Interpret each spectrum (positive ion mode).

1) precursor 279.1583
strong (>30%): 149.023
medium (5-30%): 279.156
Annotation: Ion C16H23O4+, likely [M+H]+ of C16H22O4; structure open. Likely class: Benzene and substituted derivatives. Estimated probability 0.84. Observed at 1830 s.
Possible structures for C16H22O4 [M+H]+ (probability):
- Dibutyl phthalate, CCCCOC(=O)c1ccccc1C(=O)OCCCC: 0.27
- Diisobutyl phthalate, CC(C)COC(=O)c1ccccc1C(=O)OCC(C)C: 0.05
- Octyl hydrogen phthalate, CCCCCCCCOC(=O)c1ccccc1C(=O)O: 0.05
- other: 0.63

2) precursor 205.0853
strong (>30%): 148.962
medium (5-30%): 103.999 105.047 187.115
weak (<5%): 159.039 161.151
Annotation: Tentative composition C12H13O3+. This scan alone may not settle the call. Some main peaks are unassigned, so the spectrum may be mixed. Observed at 1831 s.

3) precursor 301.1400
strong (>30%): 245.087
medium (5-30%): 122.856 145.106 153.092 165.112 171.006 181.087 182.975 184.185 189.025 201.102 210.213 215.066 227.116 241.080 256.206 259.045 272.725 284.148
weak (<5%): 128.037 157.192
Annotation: Tentative composition C16H22NaO4+. This scan alone may not settle the call. Observed at 1844 s.

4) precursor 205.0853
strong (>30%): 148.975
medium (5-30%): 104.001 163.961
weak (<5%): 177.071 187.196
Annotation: Tentative composition C12H13O3+. This scan alone may not settle the call. Some main peaks are unassigned, so the spectrum may be mixed. Observed at 1844 s.

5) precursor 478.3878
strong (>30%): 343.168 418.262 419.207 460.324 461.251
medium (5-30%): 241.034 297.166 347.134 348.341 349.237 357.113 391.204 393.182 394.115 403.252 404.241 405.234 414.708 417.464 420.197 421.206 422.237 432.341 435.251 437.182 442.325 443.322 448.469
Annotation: Tentative composition C29H52NO4+. This scan alone may not settle the call. Some main peaks are unassigned, so the spectrum may be mixed. Observed at 1848 s.

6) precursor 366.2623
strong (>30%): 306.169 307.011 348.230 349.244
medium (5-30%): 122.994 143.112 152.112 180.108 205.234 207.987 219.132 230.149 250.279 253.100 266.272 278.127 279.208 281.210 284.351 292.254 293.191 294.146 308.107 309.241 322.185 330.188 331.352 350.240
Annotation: Tentative composition C21H36NO4+. Some main peaks are unassigned, so the spectrum may be mixed. Observed at 1851 s.

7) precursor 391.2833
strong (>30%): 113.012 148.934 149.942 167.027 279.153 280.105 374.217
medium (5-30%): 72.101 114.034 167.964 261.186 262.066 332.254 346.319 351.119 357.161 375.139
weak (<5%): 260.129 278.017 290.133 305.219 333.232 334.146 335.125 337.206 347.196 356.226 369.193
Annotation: Tentative composition C24H39O4+. Some main peaks are unassigned, so the spectrum may be mixed. Observed at 1853 s.

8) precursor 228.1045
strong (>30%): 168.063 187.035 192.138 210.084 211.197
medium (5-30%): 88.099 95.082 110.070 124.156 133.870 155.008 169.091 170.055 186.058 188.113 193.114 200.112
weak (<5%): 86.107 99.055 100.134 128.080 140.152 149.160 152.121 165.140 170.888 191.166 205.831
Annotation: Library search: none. No formula scored well. Losses from the precursor: C3H6 to 186.058. Observed at 1854 s.

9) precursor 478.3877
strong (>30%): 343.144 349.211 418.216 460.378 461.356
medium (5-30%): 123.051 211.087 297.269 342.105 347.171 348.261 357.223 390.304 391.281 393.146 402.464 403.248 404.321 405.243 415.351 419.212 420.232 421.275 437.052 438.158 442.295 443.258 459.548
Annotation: Tentative composition C29H52NO4+. Some main peaks are unassigned, so the spectrum may be mixed. Observed at 1862 s.

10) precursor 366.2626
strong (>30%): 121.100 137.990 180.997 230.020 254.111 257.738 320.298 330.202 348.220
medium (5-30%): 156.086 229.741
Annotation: Tentative composition C21H36NO4+. This scan alone may not settle the call. Observed at 1864 s.

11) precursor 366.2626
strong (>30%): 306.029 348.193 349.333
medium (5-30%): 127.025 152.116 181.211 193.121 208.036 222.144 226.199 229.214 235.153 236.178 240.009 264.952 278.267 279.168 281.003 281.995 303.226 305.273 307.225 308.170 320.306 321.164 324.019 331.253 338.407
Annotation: Tentative composition C21H36NO4+. Some main peaks are unassigned, so the spectrum may be mixed. Observed at 1865 s.

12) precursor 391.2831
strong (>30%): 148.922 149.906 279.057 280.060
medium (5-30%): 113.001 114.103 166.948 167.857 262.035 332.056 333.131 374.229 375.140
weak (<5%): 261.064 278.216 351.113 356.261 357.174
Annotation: Tentative composition C24H39O4+. This scan alone may not settle the call. Some main peaks are unassigned, so the spectrum may be mixed. Observed at 1867 s.

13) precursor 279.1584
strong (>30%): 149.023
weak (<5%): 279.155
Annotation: Ion C16H23O4+, likely [M+H]+ of C16H22O4; structure open. Likely class: Benzene and substituted derivatives. Estimated probability 0.80. Observed at 1869 s.
Possible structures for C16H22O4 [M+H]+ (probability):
- Dibutyl phthalate, CCCCOC(=O)c1ccccc1C(=O)OCCCC: 0.27
- Diisobutyl phthalate, CC(C)COC(=O)c1ccccc1C(=O)OCC(C)C: 0.06
- Octyl hydrogen phthalate, CCCCCCCCOC(=O)c1ccccc1C(=O)O: 0.05
- other: 0.62

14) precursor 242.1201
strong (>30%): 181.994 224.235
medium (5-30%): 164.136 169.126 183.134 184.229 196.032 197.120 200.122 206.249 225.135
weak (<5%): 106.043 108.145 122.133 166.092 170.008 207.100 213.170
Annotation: Tentative composition C12H20NO2S+. This scan alone may not settle the call. Some main peaks are unassigned, so the spectrum may be mixed. Observed at 1873 s.

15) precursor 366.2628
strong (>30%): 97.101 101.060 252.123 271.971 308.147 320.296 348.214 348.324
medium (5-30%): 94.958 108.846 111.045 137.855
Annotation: Tentative composition C21H36NO4+. Observed at 1879 s.

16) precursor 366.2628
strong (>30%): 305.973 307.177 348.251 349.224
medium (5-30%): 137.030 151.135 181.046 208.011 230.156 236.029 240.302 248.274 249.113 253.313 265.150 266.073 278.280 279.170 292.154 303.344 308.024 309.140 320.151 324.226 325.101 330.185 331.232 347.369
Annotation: The ion is C21H36NO4+. Some main peaks are unassigned, so the spectrum may be mixed. Observed at 1880 s.

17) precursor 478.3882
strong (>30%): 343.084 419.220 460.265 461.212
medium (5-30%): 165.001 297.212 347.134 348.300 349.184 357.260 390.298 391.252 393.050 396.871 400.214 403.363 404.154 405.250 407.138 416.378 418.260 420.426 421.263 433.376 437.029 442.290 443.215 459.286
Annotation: Tentative composition C29H52NO4+. This scan alone may not settle the call. Some main peaks are unassigned, so the spectrum may be mixed. Observed at 1887 s.

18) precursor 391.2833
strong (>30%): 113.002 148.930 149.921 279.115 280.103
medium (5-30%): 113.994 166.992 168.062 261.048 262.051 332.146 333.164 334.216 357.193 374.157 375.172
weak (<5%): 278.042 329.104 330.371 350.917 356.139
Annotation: Tentative composition C24H39O4+. This scan alone may not settle the call. Some main peaks are unassigned, so the spectrum may be mixed. Observed at 1892 s.

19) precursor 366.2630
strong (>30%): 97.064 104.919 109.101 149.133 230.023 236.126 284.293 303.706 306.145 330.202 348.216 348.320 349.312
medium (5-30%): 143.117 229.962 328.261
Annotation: Tentative composition C21H36NO4+. This scan alone may not settle the call. Observed at 1892 s.

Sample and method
Organism: Homo sapiens
Acquired on: LTQ Velos ETD
Clinical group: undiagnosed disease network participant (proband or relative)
Material: blood plasma
Method: LC-MS/MS lipidomics positive mode
Study: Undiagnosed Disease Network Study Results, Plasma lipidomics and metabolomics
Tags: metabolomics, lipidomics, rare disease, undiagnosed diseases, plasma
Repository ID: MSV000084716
